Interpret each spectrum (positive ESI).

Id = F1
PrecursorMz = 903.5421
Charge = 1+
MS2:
peak 83.050 I=140 = C5H7O+ / peak 83.086 I=397 = C6H11+ / peak 89.060 I=164 = C4H9O2+ /
peak 101.060 I=427 = C5H9O2+ / peak 101.096 I=59 = C6H13O+ / peak 111.044 I=999 = C6H7O2+ /
peak 112.048 I=56 / peak 129.055 I=910 = C6H9O3+ / peak 130.058 I=55 /
peak 133.086 I=92 / peak 141.091 I=107 = C8H13O2+ / peak 147.065 I=457 = C6H11O4+ /
peak 179.106 I=128 = C11H15O2+ / peak 193.122 I=59 = C12H17O2+ / peak 197.117 I=113 = C11H17O3+ /
peak 211.133 I=394 = C12H19O3+ / peak 212.136 I=43 / peak 215.128 I=640 = C11H19O4+ /
peak 216.131 I=63 / peak 221.080 I=45 = C12H13O4+ / peak 229.143 I=423 = C12H21O4+ /
peak 230.147 I=52 / peak 297.206 I=126 = C17H29O4+ / peak 315.216 I=77 = C17H31O5+ /
peak 339.180 I=57 = C18H27O6+ / peak 357.191 I=62 = C18H29O7+ / peak 429.248 I=96 = C22H37O8+ /
peak 443.264 I=517 = C23H39O8+ / peak 444.267 I=139 / peak 447.347 I=48 = C28H47O4+ /
peak 457.278 I=65 / peak 657.385 I=72 / peak 671.399 I=118 /
peak 672.403 I=53 / peak 885.521 I=83 / peak 886.521 I=59 = C45H76NO16+ (loss of NH3)
Interpretation: Best ion formula, uncertain: C45H79N2O16+. RT = 327 s.
Structure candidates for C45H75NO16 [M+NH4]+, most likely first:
CC1CCC2(NC1)OC1CC3C4CCC5CC(OC6OC(CO)C(O)C(OC7OC(CO)C(O)C(O)C7O)C6OC6OC(C)C(O)C(O)C6O)CCC5(C)C4CCC3(C)C1C2C 14%
CC1CCC2(NC1)OC1CC3C4CCC5C(OC6OC(CO)C(O)C(OC7OC(C)C(O)C(O)C7O)C6OC6OC(CO)C(O)C(O)C6O)CCCC5(C)C4CCC3(C)C1C2C 9%
not listed 77%

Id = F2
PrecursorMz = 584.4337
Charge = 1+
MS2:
peak 81.070 I=25 / peak 83.086 I=31 / peak 85.102 I=90 = C6H13+ /
peak 87.045 I=321 = C4H7O2+ / peak 89.060 I=956 = C4H9O2+ / peak 90.063 I=40 /
peak 95.086 I=23 / peak 101.060 I=21 / peak 103.039 I=999 = C4H7O3+ /
peak 103.076 I=48 = C5H11O2+ / peak 104.043 I=41 / peak 107.071 I=29 /
peak 117.091 I=42 = C6H13O2+ / peak 121.086 I=31 / peak 131.070 I=144 = C6H11O3+ /
peak 133.086 I=713 / peak 134.089 I=49 / peak 147.065 I=122 = C6H11O4+ /
peak 163.096 I=42 = C7H15O4+ / peak 175.096 I=68 = C8H15O4+ / peak 177.112 I=234 = C8H17O4+ /
peak 178.115 I=23 / peak 191.091 I=67 = C8H15O5+ / peak 207.122 I=41 = C9H19O5+ /
peak 221.138 I=42 = C10H21O5+ / peak 235.117 I=55 = C10H19O6+ / peak 259.226 I=22 /
peak 283.175 I=28 / peak 339.201 I=39 / peak 367.195 I=25 /
peak 371.227 I=27 / peak 385.206 I=232 = C16H33O10+ / peak 386.210 I=48 /
peak 447.346 I=27 / peak 567.449 I=24 / peak 584.431 I=22 = C29H62NO10+ (precursor)
Interpretation: Tentatively CCCCCCCCCCCCCOCCOCCOCCOCCOCCOCCOCCOCC(=O)O or a related isomer (C29H58O10, [M+NH4]+). RT = 337 s.
Structure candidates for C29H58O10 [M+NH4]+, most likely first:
CCCCCCCCCCCCCOCCOCCOCCOCCOCCOCCOCCOCC(=O)O 41%
not listed 59%

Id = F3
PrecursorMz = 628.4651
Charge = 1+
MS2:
peak 81.070 I=38 / peak 83.086 I=54 = C6H11+ / peak 85.102 I=123 = C6H13+ /
peak 87.045 I=245 = C4H7O2+ / peak 89.060 I=999 = C4H9O2+ / peak 90.063 I=42 /
peak 95.086 I=33 / peak 97.102 I=35 / peak 101.060 I=43 = C5H9O2+ /
peak 103.039 I=741 = C4H7O3+ / peak 103.076 I=40 / peak 104.043 I=26 /
peak 107.086 I=30 / peak 109.101 I=33 / peak 111.044 I=59 = C6H7O2+ /
peak 117.091 I=54 = C6H13O2+ / peak 129.055 I=50 = C6H9O3+ / peak 131.070 I=107 = C6H11O3+ /
peak 133.086 I=752 / peak 134.089 I=48 / peak 147.065 I=116 = C6H11O4+ /
peak 163.096 I=31 / peak 175.097 I=70 = C8H15O4+ / peak 177.112 I=252 = C8H17O4+ /
peak 191.091 I=55 = C8H15O5+ / peak 207.122 I=36 / peak 215.127 I=72 = C11H19O4+ /
peak 221.138 I=47 = C10H21O5+ / peak 235.118 I=59 = C10H19O6+ / peak 283.174 I=27 /
peak 283.262 I=26 / peak 415.254 I=31 / peak 429.233 I=145 = C18H37O11+ /
peak 430.235 I=28 / peak 447.347 I=36 / peak 611.479 I=31
Interpretation: C31H66NO11+; most likely C31H62O11 as [M+NH4]+. No structure assigned. Likely class: Carboxylic acids and derivatives. A better scan would help confirm this. RT = 337 s.
Structure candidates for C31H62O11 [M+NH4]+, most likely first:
CCCCCCCCCCCCCOCCOCCOCCOCCOCCOCCOCCOCCOCC(=O)O 46%
not listed 54%

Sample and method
Source given for the study: environmental samples
Mass spectrometer: Q Exactive
Preparation in this study: Swab extracts analysed by LC-MS/MS on a Q Exactive.
Study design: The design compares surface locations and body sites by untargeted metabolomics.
This injection: area: driver; material: car surface swab
Dataset: MS Human habitat Group 3
